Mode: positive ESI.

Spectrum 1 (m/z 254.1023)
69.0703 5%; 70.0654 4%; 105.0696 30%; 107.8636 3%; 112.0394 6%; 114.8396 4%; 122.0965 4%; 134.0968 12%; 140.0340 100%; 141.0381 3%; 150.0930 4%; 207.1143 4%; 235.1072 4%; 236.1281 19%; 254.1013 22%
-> Best ion formula, uncertain: C12H16NO5+. It comes off at 0.7 min.

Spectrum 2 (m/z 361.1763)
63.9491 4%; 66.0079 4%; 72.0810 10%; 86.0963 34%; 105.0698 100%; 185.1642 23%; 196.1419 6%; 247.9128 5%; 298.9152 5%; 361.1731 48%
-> Small ions: 105.0698 C8H9+, 86.0963 C5H12N+, 72.0810 C4H10N+. Commonly read as 86.0963 (leucine or isoleucine immonium), though other structures fit. Ranked ion formulas (unconfirmed): C19H25N2O5+, score 0.15. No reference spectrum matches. It comes off at 0.7 min.

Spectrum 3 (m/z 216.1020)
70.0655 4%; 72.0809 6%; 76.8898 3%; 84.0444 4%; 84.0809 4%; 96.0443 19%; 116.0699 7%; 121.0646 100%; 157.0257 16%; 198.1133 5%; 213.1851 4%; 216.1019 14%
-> Best ion formula, uncertain: C13H14NO2+. This scan alone may not settle the call. It comes off at 0.8 min.
Candidates for C13H14NO2 [M]+, with the chance of each: Oc1ccc(CC[n+]2cccc(O)c2)cc1 (in silico), p=0.15; not listed, p=0.85

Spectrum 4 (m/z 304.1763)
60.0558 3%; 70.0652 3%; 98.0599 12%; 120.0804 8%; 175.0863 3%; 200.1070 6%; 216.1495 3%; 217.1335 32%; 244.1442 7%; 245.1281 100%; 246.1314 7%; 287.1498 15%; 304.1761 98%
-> Precursor loses NH3 to 287.1498. Likely N=C(N)NCCCC1NC(=O)C(Cc2ccccc2)NC1=O or a close isomer (C15H21N5O2, [M+H]+). Class: Carboxylic acids and derivatives. It comes off at 0.8 min.
Candidates for C15H21N5O2 [M+H]+, with the chance of each: N=C(N)NCCCC1NC(=O)C(Cc2ccccc2)NC1=O, p=0.76; not listed, p=0.24

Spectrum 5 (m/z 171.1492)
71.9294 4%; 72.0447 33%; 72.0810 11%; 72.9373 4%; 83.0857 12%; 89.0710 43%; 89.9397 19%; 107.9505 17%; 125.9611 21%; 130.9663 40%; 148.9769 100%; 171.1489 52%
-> Best ion formula, uncertain: C9H19N2O+. Much of the strong signal is not assigned to this ion. It comes off at 0.8 min.

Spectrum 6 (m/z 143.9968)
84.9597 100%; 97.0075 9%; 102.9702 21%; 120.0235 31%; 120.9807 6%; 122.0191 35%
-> Likely inorganic or metal-containing ion. This scan alone may not settle the call. It comes off at 0.8 min.

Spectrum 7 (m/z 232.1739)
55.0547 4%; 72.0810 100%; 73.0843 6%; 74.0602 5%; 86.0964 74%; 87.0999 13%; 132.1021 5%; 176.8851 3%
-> [M+H]+ of C11H22N2O3; a weak lead is ValylIsoleucine, CCC(C)C(NC(=O)C(N)C(C)C)C(=O)O or something close to it. Class: Carboxylic acids and derivatives. What was isolated is the M+1 isotope of that ion. It comes off at 0.9 min.

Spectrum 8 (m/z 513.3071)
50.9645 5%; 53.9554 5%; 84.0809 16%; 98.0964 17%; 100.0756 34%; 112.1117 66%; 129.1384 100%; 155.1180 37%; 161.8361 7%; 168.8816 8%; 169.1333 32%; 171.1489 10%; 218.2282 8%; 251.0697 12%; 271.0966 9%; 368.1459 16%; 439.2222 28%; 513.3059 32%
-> Small ions: 155.1180 C8H15N2O+, 129.1384 C7H17N2+, 112.1117 C7H14N+. Ranked ion formulas (unconfirmed): C28H41N4O5+, score 0.26. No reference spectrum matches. It comes off at 0.9 min.

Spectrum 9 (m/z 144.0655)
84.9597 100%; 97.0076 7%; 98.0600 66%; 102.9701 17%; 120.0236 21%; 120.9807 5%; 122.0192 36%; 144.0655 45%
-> Precursor loses CH2O2 to 98.0600. Small ions: 98.0600 C5H8NO+. Formula: undetermined. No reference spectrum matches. It comes off at 1.0 min.

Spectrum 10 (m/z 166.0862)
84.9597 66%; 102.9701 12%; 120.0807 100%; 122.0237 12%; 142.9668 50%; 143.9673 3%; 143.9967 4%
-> Precursor loses CH2O2 to 120.0807. Fragment formulas: 122.0237 C6H4NO2+, 120.0807 C8H10N+. [M+H]+ of C9H11NO2, probably Phenylalanine, NC(Cc1ccccc1)C(=O)O. Much of the strong signal is not assigned to this ion. It comes off at 1.0 min.

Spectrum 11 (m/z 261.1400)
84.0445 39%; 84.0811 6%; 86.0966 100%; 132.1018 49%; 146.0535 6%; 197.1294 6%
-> Small ions: 86.0966 C5H12N+, 84.0811 C5H10N+, 84.0445 C4H6NO+. Commonly read as 86.0966 (leucine or isoleucine immonium), 84.0445 (glutamate or glutamine fragment), though other structures fit. Formula: undetermined. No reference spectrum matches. It comes off at 1.0 min.

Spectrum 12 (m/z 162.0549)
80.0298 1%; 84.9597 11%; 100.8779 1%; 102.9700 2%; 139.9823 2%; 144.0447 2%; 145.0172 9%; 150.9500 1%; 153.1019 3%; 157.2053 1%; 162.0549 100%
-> Precursor loses H2O to 144.0447. Likely formula C9H7NO2 ([M+H]+, ion C9H8NO2+). It comes off at 1.1 min.

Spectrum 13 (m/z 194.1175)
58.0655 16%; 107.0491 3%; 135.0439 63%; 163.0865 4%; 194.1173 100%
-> Precursor loses C3H9N to 135.0439. Main product ions: 135.0439 C8H7O2+, 107.0491 C7H7O+, 58.0655 C3H8N+. [M]+ of C11H16NO2; best candidate, uncertain: (4-carboxyphenyl)methyl-trimethylazanium, C[N+](C)(C)Cc1ccc(C(=O)O)cc1. It comes off at 1.1 min.
Candidates for C11H16NO2 [M]+, with the chance of each: (4-carboxyphenyl)methyl-trimethylazanium, C[N+](C)(C)Cc1ccc(C(=O)O)cc1, p=0.57; (3-carboxyphenyl)methyl-trimethylazanium, C[N+](C)(C)Cc1cccc(C(=O)O)c1, p=0.06; not listed, p=0.37

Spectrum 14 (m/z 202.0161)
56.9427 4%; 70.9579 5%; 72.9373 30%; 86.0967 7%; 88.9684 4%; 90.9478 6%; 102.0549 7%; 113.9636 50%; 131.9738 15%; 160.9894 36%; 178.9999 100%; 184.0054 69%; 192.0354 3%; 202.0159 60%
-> Likely iron adduct ion: FeC6H12NO3+. It comes off at 1.1 min.

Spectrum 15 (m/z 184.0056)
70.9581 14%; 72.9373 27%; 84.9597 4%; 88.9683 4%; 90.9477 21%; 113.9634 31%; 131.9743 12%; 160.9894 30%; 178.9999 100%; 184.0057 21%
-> Likely inorganic or metal-containing ion. It comes off at 1.1 min.

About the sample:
Source: Rattus
Mass spectrometer: Q Exactive
Preparation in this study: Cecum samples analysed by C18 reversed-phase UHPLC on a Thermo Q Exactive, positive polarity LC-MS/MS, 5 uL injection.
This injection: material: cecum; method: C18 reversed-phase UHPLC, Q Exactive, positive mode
Project: SEED - Rat Cecum
